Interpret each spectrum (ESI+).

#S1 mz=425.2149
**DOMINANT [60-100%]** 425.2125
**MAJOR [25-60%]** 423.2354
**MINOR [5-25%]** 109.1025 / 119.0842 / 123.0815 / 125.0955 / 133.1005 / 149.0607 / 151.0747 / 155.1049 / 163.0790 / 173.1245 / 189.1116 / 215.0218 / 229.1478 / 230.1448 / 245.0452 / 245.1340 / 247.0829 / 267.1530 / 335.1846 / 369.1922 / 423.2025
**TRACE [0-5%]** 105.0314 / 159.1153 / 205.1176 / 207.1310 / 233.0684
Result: Low-mass fragments fit 133.1005 C10H13+, 123.0815 C8H11O+. Retention time: 286 s.

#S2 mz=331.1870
**DOMINANT [60-100%]** 149.0597 [C9H9O2+]
**MAJOR [25-60%]** 105.0341 [C7H5O+]
**MINOR [5-25%]** 121.0284 [C7H5O2+] / 150.0636 / 165.0533 [C7H10NaO3+]
**TRACE [0-5%]** 81.0703 / 95.0855 [C7H11+] / 107.0866
Result: Tentatively 2-(2-heptoxyethoxy)ethyl benzoate, CCCCCCCOCCOCCOC(=O)c1ccccc1 (C18H28O4, [M+Na]+). Confidence 0.54. Retention time: 313 s.
Chance of each structure for C18H28O4 [M+Na]+: 2-(2-heptoxyethoxy)ethyl benzoate, CCCCCCCOCCOCCOC(=O)c1ccccc1: 0.54 | not listed: 0.46

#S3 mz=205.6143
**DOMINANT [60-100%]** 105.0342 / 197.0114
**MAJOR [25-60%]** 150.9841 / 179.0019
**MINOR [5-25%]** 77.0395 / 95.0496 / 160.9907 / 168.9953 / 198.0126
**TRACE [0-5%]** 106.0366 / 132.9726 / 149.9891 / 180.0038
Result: Unknown. Retention time: 360 s.

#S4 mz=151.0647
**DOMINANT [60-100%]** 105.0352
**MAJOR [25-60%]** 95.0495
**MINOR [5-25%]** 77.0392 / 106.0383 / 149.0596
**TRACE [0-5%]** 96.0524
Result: Low-mass fragments fit 95.0495 C6H7O+, 77.0392 C6H5+. Retention time: 363 s.

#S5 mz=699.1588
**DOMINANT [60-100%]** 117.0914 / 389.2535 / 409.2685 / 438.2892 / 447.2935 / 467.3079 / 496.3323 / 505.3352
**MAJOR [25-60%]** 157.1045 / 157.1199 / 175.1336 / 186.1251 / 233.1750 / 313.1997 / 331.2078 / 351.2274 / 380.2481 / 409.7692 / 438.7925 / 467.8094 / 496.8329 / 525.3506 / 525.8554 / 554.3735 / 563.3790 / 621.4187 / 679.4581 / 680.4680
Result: Low-mass fragments fit 117.0914 C6H13O2+. Retention time: 720 s.

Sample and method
Sample origin: Homo sapiens
Mass spectrometer: maXis
Preparation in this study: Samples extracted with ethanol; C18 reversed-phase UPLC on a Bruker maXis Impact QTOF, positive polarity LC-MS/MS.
Clinical group: healthy late preterm infant
Method: C18 RP-UPLC maXis Impact positive mode
Material: oral cavity swab
MassIVE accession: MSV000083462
